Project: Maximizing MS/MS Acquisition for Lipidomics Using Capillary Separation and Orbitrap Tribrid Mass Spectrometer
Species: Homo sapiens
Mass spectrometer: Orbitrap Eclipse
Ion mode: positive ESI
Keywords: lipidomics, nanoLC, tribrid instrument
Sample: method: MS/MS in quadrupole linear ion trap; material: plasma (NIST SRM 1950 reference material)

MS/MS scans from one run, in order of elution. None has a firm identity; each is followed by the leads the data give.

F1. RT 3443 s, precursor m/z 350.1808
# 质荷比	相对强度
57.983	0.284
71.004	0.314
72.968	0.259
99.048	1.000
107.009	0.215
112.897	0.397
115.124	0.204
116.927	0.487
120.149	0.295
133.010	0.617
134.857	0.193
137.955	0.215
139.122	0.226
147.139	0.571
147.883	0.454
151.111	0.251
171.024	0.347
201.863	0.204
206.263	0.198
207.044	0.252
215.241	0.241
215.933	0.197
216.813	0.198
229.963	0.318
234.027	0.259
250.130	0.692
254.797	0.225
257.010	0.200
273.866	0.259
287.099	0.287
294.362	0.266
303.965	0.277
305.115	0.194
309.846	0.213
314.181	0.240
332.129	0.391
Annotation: Unknown.

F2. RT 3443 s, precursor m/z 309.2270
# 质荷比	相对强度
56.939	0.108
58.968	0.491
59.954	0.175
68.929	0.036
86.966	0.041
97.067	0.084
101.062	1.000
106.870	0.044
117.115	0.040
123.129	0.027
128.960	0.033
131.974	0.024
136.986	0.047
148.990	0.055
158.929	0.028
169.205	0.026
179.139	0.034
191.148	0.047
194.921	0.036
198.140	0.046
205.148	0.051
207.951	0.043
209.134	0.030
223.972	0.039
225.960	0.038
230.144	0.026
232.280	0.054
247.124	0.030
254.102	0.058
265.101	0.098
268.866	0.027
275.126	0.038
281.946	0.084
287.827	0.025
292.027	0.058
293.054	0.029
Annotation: Best ion formula, uncertain: C15H33O6+. Much of the strong signal is not assigned to this ion.

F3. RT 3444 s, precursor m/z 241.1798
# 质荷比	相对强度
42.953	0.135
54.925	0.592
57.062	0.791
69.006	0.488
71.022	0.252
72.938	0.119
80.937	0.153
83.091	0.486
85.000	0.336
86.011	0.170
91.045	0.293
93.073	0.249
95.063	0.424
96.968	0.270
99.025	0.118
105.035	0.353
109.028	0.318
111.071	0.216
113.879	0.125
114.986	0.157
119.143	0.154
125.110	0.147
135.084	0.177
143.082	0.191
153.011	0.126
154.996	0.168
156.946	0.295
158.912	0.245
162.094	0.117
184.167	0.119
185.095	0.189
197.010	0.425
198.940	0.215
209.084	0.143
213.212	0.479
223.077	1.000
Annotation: Best ion formula, uncertain: C14H25O3+. This spectrum alone may not be enough to confirm it. Much of the strong signal is not assigned to this ion.

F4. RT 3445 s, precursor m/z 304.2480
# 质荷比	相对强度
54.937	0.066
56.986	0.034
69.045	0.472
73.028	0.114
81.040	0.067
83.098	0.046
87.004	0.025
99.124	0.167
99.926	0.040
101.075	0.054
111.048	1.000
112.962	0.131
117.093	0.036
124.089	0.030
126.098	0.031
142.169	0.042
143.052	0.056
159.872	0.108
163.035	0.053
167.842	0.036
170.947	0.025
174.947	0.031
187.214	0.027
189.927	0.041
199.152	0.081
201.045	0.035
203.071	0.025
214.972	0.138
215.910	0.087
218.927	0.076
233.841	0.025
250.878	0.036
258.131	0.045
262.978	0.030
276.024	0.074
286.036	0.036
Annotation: Not annotated.

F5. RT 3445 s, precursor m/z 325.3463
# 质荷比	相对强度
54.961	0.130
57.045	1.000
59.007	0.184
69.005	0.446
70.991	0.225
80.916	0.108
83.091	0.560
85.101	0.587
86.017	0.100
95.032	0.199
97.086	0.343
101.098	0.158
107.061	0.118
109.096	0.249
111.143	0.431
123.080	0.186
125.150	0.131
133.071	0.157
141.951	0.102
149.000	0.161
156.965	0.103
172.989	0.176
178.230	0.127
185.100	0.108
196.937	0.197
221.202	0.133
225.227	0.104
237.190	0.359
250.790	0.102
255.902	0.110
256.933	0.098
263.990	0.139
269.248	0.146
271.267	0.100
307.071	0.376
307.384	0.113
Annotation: No confident match or formula.

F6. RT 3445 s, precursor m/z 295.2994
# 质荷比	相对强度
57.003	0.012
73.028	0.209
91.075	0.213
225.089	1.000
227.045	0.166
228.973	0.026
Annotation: Unassigned.

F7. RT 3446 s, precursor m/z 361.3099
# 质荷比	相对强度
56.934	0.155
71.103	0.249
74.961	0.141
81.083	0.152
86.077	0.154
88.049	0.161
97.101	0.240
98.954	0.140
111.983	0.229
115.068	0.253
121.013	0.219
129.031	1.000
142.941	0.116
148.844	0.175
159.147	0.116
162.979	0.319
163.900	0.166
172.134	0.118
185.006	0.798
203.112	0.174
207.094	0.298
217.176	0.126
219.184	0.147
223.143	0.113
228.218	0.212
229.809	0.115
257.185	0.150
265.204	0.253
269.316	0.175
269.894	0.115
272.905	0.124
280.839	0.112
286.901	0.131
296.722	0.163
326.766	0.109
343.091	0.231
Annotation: Unknown.

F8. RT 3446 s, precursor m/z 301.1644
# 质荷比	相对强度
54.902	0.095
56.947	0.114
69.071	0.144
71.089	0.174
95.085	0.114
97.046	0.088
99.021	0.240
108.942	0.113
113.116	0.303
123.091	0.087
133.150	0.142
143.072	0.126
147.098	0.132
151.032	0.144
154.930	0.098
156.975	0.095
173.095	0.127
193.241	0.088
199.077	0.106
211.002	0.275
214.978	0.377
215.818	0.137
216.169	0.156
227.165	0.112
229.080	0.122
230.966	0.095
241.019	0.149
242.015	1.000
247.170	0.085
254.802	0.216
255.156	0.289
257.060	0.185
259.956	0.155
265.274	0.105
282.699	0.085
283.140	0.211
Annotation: Unassigned.

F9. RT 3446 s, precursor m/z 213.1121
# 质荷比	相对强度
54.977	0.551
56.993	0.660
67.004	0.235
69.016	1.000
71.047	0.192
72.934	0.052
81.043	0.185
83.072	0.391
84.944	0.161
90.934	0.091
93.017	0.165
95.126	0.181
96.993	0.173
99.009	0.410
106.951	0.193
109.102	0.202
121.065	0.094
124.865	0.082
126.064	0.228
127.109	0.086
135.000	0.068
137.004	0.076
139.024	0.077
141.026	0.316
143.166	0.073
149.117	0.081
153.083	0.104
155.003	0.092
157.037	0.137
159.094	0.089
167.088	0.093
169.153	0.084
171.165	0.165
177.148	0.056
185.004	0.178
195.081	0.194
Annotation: No confident match or formula.

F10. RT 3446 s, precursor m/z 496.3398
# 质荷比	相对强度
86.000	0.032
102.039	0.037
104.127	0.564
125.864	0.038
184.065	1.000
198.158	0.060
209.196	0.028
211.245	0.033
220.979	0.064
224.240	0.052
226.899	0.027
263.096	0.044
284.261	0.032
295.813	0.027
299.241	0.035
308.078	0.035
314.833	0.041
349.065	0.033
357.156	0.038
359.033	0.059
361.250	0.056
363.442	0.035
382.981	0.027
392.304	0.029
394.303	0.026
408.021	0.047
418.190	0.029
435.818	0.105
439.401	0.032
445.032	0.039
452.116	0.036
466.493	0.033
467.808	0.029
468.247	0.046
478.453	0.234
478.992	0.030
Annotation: Best ion formula, uncertain: C24H51NO7P+. (p = 0.85).
Peaks: 361.250 = C19H38O4P+ (loss of C5H13NO3)

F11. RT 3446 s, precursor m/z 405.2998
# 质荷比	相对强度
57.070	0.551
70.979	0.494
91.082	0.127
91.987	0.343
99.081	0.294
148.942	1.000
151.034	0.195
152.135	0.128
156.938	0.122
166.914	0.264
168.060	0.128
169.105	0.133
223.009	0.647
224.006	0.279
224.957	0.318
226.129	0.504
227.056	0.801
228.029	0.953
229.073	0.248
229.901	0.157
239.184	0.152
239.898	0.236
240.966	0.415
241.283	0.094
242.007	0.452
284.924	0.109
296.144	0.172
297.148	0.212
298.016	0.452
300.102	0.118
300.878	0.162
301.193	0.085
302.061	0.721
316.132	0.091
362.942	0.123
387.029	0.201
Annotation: Best ion formula, uncertain: C25H41O4+. Much of the strong signal is not assigned to this ion.

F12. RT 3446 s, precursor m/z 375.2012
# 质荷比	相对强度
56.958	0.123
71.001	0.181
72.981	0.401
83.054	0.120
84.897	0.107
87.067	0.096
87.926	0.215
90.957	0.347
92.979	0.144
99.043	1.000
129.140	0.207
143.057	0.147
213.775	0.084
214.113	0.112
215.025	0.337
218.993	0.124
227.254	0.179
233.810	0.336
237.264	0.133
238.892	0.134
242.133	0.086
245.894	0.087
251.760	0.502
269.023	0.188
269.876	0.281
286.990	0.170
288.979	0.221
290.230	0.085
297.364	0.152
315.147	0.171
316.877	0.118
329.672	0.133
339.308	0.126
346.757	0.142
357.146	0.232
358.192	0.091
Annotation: Best ion formula, uncertain: C18H31O8+. Much of the strong signal is not assigned to this ion.

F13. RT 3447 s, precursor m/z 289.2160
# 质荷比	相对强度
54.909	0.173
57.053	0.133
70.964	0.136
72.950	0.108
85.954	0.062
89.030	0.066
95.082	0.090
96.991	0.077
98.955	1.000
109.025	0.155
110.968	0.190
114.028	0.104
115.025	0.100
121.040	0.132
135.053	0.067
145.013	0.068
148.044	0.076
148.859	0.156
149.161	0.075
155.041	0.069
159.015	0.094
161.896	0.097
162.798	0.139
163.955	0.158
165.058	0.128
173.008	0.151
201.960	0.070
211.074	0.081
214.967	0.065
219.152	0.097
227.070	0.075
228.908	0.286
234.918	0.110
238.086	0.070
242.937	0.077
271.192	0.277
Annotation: Not annotated.

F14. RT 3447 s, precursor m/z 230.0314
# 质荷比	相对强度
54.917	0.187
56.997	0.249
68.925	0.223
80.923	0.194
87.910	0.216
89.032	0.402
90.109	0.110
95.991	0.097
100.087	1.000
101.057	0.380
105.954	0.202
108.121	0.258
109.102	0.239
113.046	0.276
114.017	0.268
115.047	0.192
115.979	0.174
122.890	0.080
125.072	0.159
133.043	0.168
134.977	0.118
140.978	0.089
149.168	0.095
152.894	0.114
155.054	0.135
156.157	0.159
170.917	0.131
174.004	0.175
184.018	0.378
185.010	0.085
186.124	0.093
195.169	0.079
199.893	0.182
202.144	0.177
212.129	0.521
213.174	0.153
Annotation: No annotation.

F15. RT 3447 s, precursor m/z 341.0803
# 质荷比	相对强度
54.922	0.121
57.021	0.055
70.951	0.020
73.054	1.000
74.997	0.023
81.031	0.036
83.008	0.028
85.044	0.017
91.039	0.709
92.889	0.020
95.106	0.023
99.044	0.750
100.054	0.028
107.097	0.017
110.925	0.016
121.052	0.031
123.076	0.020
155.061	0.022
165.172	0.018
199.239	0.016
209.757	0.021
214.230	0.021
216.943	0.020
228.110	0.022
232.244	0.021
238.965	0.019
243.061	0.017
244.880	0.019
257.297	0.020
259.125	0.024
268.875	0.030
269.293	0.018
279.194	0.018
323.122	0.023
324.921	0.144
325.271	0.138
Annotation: Not annotated.

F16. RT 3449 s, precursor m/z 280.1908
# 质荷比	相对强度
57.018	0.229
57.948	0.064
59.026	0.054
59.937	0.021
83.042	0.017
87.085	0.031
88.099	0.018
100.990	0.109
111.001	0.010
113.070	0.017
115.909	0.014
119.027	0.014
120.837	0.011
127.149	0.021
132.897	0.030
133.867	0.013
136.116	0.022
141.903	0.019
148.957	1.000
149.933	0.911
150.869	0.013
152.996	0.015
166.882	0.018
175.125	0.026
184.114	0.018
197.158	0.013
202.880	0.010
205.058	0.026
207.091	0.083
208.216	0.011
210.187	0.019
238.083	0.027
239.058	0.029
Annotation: Best ion formula, uncertain: C16H26NO3+. Much of the strong signal is not assigned to this ion.
